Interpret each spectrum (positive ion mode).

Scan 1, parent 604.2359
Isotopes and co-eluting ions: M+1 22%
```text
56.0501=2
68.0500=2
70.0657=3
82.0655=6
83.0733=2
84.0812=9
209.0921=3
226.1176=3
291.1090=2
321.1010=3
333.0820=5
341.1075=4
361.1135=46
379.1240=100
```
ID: Low-mass fragments fit 84.0812 C5H10N+, 82.0655 C5H8N+. Retention time: 1.1 min. Energy setting: 57.

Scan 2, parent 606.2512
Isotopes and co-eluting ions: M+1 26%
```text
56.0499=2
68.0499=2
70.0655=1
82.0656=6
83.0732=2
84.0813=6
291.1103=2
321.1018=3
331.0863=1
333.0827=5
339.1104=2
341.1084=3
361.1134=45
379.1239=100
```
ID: Tentative formulas, best first: C25H40N3O14+ (94% of fragment height). Low-mass fragments fit 84.0813 C5H10N+, 82.0656 C5H8N+. Retention time: 0.9 min. Energy setting: 57.

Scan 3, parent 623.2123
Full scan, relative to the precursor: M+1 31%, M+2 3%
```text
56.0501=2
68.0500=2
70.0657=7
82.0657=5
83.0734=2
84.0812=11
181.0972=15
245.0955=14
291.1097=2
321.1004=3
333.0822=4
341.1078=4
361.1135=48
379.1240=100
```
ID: Low-mass fragments fit 84.0812 C5H10N+, 70.0657 C4H8N+. Retention time: 1.1 min. Energy setting: 57.

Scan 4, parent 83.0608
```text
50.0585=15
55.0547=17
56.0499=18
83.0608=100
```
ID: Best ion formula, uncertain: C4H7N2+. Retention time: 3.8 min. Energy setting: 57.

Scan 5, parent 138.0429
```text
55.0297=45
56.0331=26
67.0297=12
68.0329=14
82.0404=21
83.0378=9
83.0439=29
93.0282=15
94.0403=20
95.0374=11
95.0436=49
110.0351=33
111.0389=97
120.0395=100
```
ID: Low-mass fragments fit 110.0351 C4H4N3O+, 94.0403 C4H4N3+, 82.0404 C3H4N3+, 55.0297 C2H3N2+. The spectrum may be mixed. Retention time: 1.7 min. Energy setting: 57.

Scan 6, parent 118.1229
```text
51.0234=3
53.0392=6 C4H5+ loss of C2H11NO
55.0548=21 C4H7+ loss of C2H9NO
57.0579=3
58.0657=12 C3H8N+ loss of C3H8O
59.0497=16 C3H7O+ loss of C3H9N
59.0734=4
60.0814=16 C3H10N+ loss of C3H6O
72.0813=100 C4H10N+ loss of C2H6O
77.0390=3
95.0496=17
100.1126=2
105.0449=6
118.1229=41 C6H16NO+ precursor
```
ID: The ion is C6H16NO+. Class: Organonitrogen compounds. This scan alone may not settle the call. Estimated probability 0.98. The spectrum may be mixed. Retention time: 1.5 min. Energy setting: 57.
Structure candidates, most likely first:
2-methylcholine, CC(O)C[N+](C)(C)C as [M]+, p=0.30
3-(trimethylazaniumyl)propan-1-olate, C[N+](C)(C)CCC[O-] as [M+H]+, p=0.03
not listed, p=0.67

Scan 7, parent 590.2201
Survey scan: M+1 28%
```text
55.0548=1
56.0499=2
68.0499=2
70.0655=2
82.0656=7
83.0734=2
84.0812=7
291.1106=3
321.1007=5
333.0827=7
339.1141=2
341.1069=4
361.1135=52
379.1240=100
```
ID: Tentative formulas, best first: C27H37NNaO12+ (97% of fragment height); C24H36N3O14+ (94% of fragment height). Low-mass fragments fit 84.0812 C5H10N+, 82.0656 C5H8N+. Retention time: 1.1 min. Energy setting: 57.

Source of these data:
MS platform: Thermo Q Exactive HF hybrid Orbitrap
Run type: medium control
Material: bacterial growth medium
Treatment: Mefloquinehydrochloride
Medium: Brain Heart Infusion
Dose: 20 µM
Dataset: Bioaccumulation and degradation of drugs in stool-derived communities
